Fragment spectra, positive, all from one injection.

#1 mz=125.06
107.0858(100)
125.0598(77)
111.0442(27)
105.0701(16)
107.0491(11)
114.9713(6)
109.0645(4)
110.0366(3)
By mass alone: 111.0442 C6H7O2+, 107.0491 C7H7O+. RT 62 s.

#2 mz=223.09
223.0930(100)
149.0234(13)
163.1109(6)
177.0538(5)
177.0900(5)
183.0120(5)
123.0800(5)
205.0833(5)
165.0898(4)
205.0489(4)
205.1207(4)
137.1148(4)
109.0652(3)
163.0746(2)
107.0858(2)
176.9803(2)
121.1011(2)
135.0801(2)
By mass alone: 135.0801 C9H11O+, 123.0800 C8H11O+, 109.0652 C7H9O+, 107.0858 C8H11+. RT 60 s.

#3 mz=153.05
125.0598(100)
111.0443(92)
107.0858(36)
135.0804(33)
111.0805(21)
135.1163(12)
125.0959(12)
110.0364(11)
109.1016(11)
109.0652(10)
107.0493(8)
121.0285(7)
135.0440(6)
No confident match or formula. RT 57 s.

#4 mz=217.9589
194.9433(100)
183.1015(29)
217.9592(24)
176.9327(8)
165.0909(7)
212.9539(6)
Reads as inorganic or metal-containing ion. A better scan would help confirm this. Confidence 0.78. RT 56 s.

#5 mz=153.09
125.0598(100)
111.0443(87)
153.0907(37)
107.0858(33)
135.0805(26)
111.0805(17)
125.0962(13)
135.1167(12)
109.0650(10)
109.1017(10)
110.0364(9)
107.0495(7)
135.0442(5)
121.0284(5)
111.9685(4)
By mass alone: 135.0805 C9H11O+, 125.0962 C8H13O+, 125.0598 C7H9O2+, 111.0805 C7H11O+, 111.0443 C6H7O2+, 109.1017 C8H13+, 109.0650 C7H9O+, 107.0858 C8H11+, 107.0495 C7H7O+. RT 62 s.

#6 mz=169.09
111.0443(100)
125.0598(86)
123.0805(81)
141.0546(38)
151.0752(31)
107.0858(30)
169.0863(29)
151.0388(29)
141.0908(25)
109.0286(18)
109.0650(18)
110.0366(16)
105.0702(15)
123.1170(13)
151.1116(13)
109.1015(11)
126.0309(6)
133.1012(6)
No confident match or formula. RT 62 s.

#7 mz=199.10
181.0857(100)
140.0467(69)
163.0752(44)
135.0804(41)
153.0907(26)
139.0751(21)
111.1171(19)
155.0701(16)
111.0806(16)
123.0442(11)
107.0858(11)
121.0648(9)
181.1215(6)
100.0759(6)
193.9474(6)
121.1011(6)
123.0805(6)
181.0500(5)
By mass alone: 111.1171 C8H15+, 107.0858 C8H11+. RT 62 s.

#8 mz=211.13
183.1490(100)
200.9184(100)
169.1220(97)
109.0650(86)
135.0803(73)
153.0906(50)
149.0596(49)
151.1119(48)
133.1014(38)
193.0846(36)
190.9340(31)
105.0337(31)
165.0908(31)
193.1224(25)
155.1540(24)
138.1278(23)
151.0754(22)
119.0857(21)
By mass alone: 169.1220 C10H17O2+, 151.0754 C9H11O2+, 138.1278 C9H16N+, 135.0803 C9H11O+. RT 58 s.

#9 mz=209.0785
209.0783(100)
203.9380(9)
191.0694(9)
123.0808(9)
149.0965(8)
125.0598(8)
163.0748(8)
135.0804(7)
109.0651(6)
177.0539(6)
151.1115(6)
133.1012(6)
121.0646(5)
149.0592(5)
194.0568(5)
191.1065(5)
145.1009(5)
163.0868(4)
By mass alone: 125.0598 C7H9O2+, 123.0808 C8H11O+, 109.0651 C7H9O+. RT 63 s.

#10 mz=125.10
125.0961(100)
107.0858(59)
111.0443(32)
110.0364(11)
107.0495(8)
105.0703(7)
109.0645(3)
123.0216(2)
No annotation. RT 58 s.

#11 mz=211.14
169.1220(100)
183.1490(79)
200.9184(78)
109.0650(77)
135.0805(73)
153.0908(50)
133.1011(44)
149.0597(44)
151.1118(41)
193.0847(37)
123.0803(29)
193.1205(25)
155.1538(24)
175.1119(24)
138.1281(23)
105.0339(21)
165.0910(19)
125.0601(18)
By mass alone: 155.1538 C9H19N2+, 138.1281 C9H16N+. RT 60 s.

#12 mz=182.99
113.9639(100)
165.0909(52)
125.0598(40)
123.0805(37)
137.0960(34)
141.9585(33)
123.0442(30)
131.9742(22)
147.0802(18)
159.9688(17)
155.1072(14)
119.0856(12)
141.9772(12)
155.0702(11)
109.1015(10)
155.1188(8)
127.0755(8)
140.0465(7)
Reads as inorganic or metal-containing ion. A better scan would help confirm this. Confidence 0.78. RT 59 s.

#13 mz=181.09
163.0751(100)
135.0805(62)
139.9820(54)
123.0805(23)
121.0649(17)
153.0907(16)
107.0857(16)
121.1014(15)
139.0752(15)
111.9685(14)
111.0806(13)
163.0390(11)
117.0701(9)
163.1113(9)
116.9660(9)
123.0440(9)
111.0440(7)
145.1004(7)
No annotation. RT 60 s.

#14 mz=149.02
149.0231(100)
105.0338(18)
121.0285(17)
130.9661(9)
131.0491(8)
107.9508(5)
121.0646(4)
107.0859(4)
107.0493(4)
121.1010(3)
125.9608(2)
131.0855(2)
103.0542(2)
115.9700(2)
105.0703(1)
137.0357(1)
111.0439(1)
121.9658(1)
Unassigned. RT 61 s.

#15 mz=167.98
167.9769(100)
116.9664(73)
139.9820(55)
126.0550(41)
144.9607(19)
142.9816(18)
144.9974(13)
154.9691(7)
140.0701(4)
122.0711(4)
Reads as inorganic or metal-containing ion. Confidence 0.80. RT 57 s.

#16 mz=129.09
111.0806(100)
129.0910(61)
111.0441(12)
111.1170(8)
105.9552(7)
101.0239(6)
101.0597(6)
By mass alone: 111.0806 C7H11O+, 101.0597 C5H9O2+. RT 59 s.

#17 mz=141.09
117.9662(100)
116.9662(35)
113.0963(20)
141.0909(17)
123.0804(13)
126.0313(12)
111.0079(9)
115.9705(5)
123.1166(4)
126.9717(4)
By mass alone: 123.0804 C8H11O+, 113.0963 C7H13O+. RT 56 s.

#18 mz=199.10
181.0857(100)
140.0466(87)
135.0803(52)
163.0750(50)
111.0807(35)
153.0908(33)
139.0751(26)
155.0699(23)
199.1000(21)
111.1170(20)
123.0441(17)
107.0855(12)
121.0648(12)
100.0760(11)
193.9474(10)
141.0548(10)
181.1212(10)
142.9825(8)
By mass alone: 111.1170 C8H15+, 107.0855 C8H11+. RT 56 s.

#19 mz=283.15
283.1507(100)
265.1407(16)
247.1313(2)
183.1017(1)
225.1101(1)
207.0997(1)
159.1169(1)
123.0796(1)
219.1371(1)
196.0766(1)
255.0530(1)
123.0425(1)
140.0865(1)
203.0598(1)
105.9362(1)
Unassigned. RT 61 s.

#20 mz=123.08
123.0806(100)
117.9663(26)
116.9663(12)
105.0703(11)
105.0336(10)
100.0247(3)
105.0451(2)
By mass alone: 105.0703 C8H9+. RT 60 s.

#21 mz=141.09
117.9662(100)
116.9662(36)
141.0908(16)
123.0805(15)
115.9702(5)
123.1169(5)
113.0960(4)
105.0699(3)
By mass alone: 123.0805 C8H11O+. RT 62 s.

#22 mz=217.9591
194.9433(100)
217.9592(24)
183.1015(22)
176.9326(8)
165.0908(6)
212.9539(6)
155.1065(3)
Reads as salt cluster ion (C4H7NO3NaK2+). A better scan would help confirm this. Confidence 0.95. RT 62 s.

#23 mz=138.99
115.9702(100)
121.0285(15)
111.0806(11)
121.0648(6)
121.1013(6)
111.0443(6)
No confident match or formula. RT 57 s.

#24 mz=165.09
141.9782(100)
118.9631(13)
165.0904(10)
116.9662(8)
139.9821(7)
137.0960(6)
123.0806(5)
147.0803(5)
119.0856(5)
By mass alone: 137.0960 C9H13O+, 123.0806 C8H11O+. RT 57 s.

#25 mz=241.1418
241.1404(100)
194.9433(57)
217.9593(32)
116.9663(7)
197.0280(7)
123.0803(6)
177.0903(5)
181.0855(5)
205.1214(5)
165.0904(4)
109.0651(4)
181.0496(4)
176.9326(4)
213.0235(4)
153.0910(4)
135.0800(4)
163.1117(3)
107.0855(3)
By mass alone: 163.1117 C11H15O+, 153.0910 C9H13O2+, 135.0800 C9H11O+, 123.0803 C8H11O+, 109.0651 C7H9O+, 107.0855 C8H11+. RT 60 s.

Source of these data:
Listed for the study as a whole: Homo sapiens, Felis catus
Acquired on: qExactive
Study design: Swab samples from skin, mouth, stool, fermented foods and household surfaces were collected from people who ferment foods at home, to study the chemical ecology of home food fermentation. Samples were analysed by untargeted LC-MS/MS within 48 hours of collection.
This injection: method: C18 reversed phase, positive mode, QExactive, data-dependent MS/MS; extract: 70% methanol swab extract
Data set: Fermentation Festival Samples GNPS
